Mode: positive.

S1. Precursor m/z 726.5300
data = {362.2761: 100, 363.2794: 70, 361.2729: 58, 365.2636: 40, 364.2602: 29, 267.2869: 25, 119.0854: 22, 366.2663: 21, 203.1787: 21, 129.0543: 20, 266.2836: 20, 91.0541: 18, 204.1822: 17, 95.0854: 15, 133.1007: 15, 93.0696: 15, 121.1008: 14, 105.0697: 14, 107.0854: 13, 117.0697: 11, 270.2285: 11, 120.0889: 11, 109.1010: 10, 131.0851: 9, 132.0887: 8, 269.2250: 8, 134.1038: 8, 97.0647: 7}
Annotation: Best ion formula, uncertain: C41H75NO7P+. The selected precursor is its M+2 isotope peak. (p = 0.54). RT = 56.7 min

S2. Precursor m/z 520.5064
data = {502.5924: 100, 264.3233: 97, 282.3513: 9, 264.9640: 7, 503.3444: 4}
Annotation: Likely inorganic or metal-containing ion. (p = 0.80). RT = 56.9 min

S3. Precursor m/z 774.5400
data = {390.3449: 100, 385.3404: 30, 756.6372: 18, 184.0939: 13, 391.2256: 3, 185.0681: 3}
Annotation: Ion formula C45H77NO7P+; adduct and structure open. This scan alone may not settle the call. Much of the strong signal is not assigned to this ion. RT = 56.9 min

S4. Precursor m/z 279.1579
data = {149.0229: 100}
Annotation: [M+H]+ of C16H22O4; a weak lead is Dibutyl phthalate, CCCCOC(=O)c1ccccc1C(=O)OCCCC or something close to it. (p = 0.52). RT = 57.0 min.
Assigned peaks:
  149.0229 C8H5O3+
Chance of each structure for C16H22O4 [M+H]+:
  Dibutyl phthalate, CCCCOC(=O)c1ccccc1C(=O)OCCCC (52%)
  Diisobutyl phthalate, CC(C)COC(=O)c1ccccc1C(=O)OCC(C)C (7%)
  MEHP, CCCCC(CC)COC(=O)c1ccccc1C(=O)O (5%)
  something else (36%)

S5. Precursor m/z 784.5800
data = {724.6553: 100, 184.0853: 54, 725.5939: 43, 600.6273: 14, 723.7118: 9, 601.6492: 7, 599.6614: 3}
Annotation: Ion formula C44H83NO8P+; adduct and structure open. This scan alone may not settle the call. RT = 57.1 min

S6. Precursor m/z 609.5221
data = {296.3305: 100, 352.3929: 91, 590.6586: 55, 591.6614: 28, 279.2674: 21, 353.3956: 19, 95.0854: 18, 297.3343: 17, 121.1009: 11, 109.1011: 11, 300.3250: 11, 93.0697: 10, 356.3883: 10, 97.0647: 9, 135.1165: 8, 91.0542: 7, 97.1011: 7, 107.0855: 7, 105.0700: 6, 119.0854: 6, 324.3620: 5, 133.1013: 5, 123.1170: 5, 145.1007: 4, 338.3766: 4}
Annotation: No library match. No formula scored well. Low-mass fragments fit 135.1165 C10H15+, 121.1009 C9H13+, 119.0854 C9H11+, 109.1011 C8H13+, 107.0855 C8H11+, 105.0700 C8H9+, 97.1011 C7H13+, 95.0854 C7H11+, 93.0697 C7H9+, 91.0542 C7H7+. RT = 57.2 min

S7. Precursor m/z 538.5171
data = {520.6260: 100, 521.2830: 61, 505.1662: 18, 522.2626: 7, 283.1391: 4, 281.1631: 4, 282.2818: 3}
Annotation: Best ion formula, uncertain: C34H68NO3+. This scan alone may not settle the call. Much of the strong signal is not assigned to this ion. RT = 57.2 min

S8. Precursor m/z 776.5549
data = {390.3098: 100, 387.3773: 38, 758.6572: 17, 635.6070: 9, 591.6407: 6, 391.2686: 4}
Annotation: A weak lead: PE 40:5, C45H80NO8P, [M+H-H2O]+. (p = 0.53). RT = 57.3 min.
Assigned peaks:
  390.3098 C21H45NO3P+

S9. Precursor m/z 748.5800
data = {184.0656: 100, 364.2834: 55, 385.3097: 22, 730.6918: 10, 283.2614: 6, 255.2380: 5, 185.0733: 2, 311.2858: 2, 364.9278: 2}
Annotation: Best ion formula, uncertain: C41H83NO8P+. Likely class: Glycerophospholipids. This scan alone may not settle the call. (p = 0.68). RT = 57.4 min.
Assigned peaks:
  283.2614 C18H35O2+
  364.2834 C22H38NO3+
  385.3097 C26H41O2+

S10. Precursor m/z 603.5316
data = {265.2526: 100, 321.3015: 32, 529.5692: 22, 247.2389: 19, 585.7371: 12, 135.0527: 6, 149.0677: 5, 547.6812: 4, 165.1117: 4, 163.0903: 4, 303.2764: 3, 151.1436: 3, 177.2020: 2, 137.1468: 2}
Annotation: Best ion formula, uncertain: C39H71O4+. (p = 0.61). RT = 57.5 min.
Assigned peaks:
  265.2526 C18H33O+

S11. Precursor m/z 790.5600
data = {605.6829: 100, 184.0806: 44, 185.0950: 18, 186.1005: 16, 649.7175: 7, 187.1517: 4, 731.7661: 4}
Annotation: Best ion formula, uncertain: C42H81NO10P+. This scan alone may not settle the call. Much of the strong signal is not assigned to this ion. RT = 57.6 min

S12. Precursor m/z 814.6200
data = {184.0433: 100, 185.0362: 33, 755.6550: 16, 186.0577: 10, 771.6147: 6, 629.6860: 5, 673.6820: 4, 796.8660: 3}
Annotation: Best ion formula, uncertain: C46H87NO8P+. The selected precursor is its M+2 isotope peak. (p = 0.57). RT = 58.2 min

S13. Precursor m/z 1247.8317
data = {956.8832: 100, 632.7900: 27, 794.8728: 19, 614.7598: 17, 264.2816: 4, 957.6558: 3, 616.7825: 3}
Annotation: C65H119N2O20+; most likely C65H120N2O21 as [M+H-H2O]+. No structure assigned. This scan alone may not settle the call. (p = 0.88). RT = 58.2 min.
Chance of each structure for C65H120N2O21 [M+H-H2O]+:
  GM3 d18:1/24:0, CCCCCCCCCCCCCC=CC(O)C(COC1OC(CO)C(OC2OC(CO)C(O)C(OC3(C(=O)O)CC(O)C(NC(C)=O)C(C(O)C(O)CO)O3)C2O)C(O)C1O)NC(=O)CCCCCCCCCCCCCCCCCCCCCCC (43%)
  something else (57%)

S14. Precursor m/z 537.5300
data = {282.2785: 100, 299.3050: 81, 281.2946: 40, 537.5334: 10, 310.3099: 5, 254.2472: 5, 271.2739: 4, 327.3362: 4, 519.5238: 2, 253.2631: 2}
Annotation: C34H69N2O2+; most likely C34H68N2O2 as [M+H]+. No structure assigned. Likely class: Fatty Acyls. (p = 0.99). RT = 58.3 min.
Assigned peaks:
  254.2472 C16H32NO+
  271.2739 C16H35N2O+
  281.2946 C18H37N2+
  282.2785 C18H36NO+
  299.3050 C18H39N2O+
  310.3099 C20H40NO+
  537.5334 C34H69N2O2+ (precursor)
Chance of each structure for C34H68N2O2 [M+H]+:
  N-[2-(hexadecanoylamino)ethyl]hexadecanamide, CCCCCCCCCCCCCCCC(=O)NCCNC(=O)CCCCCCCCCCCCCCC (30%)
  CCCCCCCCCCCCCCCCCC(=O)NCCNC(=O)CCCCCCCCCCCCC (in silico) (4%)
  something else (66%)

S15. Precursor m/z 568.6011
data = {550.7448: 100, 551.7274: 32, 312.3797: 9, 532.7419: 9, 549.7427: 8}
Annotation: Ion formula C37H78NO2+; adduct and structure open. This scan alone may not settle the call. RT = 58.5 min

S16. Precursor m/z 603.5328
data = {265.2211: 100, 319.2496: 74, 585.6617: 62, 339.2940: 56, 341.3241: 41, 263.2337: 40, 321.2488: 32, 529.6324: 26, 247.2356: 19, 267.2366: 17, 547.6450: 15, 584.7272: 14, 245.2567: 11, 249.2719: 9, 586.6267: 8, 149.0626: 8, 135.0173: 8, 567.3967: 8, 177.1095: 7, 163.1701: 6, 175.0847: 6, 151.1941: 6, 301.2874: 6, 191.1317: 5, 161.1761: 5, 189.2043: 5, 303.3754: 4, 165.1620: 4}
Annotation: Ion formula C39H71O4+; adduct and structure open. This scan alone may not settle the call. RT = 58.6 min

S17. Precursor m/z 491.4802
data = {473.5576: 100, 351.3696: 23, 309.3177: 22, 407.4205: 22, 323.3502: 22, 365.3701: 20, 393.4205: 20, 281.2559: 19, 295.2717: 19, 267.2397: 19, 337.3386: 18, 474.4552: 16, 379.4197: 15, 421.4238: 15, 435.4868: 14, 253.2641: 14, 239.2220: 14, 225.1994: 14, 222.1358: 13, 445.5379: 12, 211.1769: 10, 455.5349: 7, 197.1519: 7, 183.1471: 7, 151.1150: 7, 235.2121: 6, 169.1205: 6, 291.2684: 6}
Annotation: Best ion formula, uncertain: C33H63O2+. This scan alone may not settle the call. Much of the strong signal is not assigned to this ion. RT = 58.6 min

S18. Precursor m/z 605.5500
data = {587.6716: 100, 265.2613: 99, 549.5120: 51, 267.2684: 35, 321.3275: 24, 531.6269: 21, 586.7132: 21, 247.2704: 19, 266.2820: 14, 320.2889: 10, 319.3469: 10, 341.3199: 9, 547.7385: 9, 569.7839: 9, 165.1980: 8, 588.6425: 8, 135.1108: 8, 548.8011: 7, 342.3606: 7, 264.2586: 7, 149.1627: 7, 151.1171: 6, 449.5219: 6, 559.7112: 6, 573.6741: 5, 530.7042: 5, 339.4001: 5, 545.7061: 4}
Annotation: Ion formula C39H73O4+; adduct and structure open. This scan alone may not settle the call. RT = 58.7 min

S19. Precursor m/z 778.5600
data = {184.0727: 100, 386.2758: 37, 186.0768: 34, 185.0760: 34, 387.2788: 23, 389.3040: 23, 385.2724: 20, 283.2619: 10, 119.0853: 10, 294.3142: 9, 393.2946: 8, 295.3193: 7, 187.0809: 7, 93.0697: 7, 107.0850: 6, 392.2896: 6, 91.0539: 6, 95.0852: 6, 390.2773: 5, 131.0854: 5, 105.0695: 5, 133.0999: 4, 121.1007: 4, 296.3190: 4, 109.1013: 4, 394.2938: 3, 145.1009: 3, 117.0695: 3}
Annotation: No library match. No formula scored well. Low-mass fragments fit 131.0854 C10H11+, 119.0853 C9H11+, 107.0850 C8H11+, 95.0852 C7H11+, 93.0697 C7H9+, 91.0539 C7H7+. RT = 58.7 min

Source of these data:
Organism: Homo sapiens
Mass spectrometer: LTQ Orbitrap Velos
Study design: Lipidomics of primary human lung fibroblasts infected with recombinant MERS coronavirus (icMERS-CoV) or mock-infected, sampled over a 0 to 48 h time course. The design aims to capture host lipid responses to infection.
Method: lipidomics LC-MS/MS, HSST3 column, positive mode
Treatment: mock infection (control)
Material: primary lung fibroblasts
Time: 48 h
Project: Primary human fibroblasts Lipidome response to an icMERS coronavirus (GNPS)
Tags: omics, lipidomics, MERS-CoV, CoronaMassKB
